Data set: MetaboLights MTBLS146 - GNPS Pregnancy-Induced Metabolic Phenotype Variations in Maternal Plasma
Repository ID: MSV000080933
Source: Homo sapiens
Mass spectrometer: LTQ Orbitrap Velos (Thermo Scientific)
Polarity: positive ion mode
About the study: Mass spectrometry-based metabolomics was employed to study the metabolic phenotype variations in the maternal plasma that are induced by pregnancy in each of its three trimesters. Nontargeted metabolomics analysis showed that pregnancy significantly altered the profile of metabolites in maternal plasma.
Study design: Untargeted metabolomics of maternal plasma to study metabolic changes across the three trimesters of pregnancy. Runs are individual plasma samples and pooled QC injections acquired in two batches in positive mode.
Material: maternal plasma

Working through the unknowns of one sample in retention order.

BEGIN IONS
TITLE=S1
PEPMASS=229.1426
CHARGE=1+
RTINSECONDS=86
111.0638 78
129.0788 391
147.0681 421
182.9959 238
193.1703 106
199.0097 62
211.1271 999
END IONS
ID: Tentative composition C12H21O4+. This scan alone may not settle the call. Much of the strong signal is not assigned to this ion.

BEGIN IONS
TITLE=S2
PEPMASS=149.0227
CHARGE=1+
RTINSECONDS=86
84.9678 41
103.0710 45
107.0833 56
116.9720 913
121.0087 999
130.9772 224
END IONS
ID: Tentative composition C8H5O3+. This scan alone may not settle the call. Much of the strong signal is not assigned to this ion.

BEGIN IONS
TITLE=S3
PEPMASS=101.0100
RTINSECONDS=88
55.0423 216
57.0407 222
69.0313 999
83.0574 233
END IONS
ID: Reads as inorganic or metal-containing ion. This scan alone may not settle the call.

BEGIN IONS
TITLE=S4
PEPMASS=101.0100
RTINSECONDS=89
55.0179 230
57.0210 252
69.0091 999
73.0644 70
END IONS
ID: Reads as inorganic or metal-containing ion. This scan alone may not settle the call.

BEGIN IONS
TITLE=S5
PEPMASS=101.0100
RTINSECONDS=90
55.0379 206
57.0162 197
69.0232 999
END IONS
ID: Reads as inorganic or metal-containing ion. This scan alone may not settle the call.

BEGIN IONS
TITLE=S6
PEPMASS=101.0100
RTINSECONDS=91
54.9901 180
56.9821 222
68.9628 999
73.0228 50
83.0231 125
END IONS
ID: Reads as inorganic or metal-containing ion. This scan alone may not settle the call.

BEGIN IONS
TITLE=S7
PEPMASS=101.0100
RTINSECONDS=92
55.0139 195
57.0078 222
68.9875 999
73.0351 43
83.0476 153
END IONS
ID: Reads as inorganic or metal-containing ion. This scan alone may not settle the call.

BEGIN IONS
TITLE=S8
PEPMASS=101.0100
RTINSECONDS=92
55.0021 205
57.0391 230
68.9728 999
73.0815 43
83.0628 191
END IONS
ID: Reads as inorganic or metal-containing ion. This scan alone may not settle the call.

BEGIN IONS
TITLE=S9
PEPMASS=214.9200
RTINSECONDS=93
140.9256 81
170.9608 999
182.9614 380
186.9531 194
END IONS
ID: Reads as inorganic or metal-containing ion. This scan alone may not settle the call.

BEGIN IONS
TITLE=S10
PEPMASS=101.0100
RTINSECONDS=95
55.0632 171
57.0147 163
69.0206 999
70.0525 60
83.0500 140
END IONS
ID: Reads as inorganic or metal-containing ion. This scan alone may not settle the call.

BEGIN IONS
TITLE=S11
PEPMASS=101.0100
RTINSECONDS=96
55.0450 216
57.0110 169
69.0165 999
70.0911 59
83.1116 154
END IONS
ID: Reads as inorganic or metal-containing ion. This scan alone may not settle the call.

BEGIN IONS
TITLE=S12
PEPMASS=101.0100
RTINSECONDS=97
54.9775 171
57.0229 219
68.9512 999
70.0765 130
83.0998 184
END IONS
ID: Reads as inorganic or metal-containing ion.

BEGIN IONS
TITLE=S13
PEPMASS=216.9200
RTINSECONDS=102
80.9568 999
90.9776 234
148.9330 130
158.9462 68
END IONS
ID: Reads as inorganic or metal-containing ion.

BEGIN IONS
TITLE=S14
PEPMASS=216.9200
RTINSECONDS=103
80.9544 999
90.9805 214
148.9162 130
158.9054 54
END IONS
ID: Reads as inorganic or metal-containing ion. This scan alone may not settle the call.

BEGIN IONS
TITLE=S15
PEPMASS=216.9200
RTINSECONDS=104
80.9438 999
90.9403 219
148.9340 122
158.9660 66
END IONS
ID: Reads as inorganic or metal-containing ion.

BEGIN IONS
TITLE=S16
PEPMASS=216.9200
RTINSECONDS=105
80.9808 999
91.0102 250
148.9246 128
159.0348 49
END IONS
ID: Reads as inorganic or metal-containing ion. This scan alone may not settle the call.

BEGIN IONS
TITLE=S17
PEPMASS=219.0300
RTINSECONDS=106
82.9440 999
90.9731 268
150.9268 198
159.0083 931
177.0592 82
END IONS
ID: Reads as inorganic or metal-containing ion. This scan alone may not settle the call.

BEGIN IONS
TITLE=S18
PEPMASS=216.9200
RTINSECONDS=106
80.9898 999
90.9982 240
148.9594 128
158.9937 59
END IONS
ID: Reads as inorganic or metal-containing ion. This scan alone may not settle the call.

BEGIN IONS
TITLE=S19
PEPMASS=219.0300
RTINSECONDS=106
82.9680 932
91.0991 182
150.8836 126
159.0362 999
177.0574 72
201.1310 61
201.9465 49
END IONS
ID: Reads as inorganic or metal-containing ion. This scan alone may not settle the call.

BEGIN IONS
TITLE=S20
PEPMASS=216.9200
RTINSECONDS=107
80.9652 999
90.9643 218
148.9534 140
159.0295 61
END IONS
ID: Reads as inorganic or metal-containing ion.

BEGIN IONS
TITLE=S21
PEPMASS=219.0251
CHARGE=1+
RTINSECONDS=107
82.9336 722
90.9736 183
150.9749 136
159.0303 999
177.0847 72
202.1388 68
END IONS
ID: Reads as inorganic or metal-containing ion. This scan alone may not settle the call.

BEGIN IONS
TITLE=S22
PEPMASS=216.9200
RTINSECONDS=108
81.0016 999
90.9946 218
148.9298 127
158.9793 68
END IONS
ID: Reads as inorganic or metal-containing ion. This scan alone may not settle the call.

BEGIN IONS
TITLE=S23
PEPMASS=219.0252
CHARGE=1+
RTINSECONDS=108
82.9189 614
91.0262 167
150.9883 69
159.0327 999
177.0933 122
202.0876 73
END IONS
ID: Reads as inorganic or metal-containing ion. This scan alone may not settle the call.

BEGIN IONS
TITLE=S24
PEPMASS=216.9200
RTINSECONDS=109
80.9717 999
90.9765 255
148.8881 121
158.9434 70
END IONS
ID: Reads as inorganic or metal-containing ion.

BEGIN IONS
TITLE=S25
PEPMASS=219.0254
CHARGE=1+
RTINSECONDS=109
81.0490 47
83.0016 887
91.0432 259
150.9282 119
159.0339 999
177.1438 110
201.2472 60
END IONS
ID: Reads as inorganic or metal-containing ion. This scan alone may not settle the call.

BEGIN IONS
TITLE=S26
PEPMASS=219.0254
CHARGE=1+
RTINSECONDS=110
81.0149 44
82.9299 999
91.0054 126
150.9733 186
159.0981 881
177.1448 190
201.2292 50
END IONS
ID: Reads as inorganic or metal-containing ion. This scan alone may not settle the call.

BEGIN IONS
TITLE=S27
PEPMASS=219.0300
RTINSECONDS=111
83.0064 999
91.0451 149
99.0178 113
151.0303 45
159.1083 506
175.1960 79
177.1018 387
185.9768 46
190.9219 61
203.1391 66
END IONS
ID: Reads as inorganic or metal-containing ion. This scan alone may not settle the call.

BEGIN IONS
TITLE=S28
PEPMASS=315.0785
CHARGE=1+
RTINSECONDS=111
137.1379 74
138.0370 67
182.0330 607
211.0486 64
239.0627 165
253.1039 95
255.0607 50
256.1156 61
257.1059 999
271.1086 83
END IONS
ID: Tentative composition C10H16N2NaO8+. This scan alone may not settle the call. Much of the strong signal is not assigned to this ion.

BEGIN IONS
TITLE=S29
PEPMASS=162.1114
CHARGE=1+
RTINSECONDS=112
60.0837 999
85.0685 70
102.0902 254 C5H12NO+
103.0760 966 C5H11O2+
END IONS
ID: Tentative composition C7H16NO3+. This scan alone may not settle the call.

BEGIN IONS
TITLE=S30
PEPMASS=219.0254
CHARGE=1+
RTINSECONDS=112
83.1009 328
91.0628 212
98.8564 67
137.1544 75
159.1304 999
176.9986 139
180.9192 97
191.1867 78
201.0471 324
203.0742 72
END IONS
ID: Reads as inorganic or metal-containing ion. This scan alone may not settle the call.

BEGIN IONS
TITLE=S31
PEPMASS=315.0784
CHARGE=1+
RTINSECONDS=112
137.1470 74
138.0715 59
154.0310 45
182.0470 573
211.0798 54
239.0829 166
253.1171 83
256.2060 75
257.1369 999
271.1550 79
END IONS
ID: Tentative composition C10H16N2NaO8+. This scan alone may not settle the call. Much of the strong signal is not assigned to this ion.

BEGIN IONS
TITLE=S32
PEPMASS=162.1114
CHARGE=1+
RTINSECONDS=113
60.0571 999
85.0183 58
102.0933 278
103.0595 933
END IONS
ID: Tentative composition C7H16NO3+. This scan alone may not settle the call. Much of the strong signal is not assigned to this ion.

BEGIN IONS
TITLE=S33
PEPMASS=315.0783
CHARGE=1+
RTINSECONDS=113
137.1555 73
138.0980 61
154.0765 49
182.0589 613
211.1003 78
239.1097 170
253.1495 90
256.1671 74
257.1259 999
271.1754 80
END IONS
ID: Tentative composition C10H16N2NaO8+. This scan alone may not settle the call. Much of the strong signal is not assigned to this ion.

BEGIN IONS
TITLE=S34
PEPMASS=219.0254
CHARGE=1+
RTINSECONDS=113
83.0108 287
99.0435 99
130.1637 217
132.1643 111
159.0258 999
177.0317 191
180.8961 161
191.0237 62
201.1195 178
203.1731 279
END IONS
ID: Reads as inorganic or metal-containing ion. This scan alone may not settle the call.
